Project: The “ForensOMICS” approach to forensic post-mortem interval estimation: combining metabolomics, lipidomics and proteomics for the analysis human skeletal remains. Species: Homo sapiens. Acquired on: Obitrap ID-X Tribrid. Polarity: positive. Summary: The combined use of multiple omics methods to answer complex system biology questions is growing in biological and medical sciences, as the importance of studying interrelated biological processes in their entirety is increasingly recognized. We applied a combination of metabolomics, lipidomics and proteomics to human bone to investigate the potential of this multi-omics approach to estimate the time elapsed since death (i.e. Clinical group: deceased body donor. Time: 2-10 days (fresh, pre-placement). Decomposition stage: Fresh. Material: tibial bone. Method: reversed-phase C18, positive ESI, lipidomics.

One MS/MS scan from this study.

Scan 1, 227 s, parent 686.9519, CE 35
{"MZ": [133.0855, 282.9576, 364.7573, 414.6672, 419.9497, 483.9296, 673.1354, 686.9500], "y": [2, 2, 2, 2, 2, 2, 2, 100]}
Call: Likely inorganic or metal-containing ion. Estimated probability 0.65. The spectrum may be mixed.
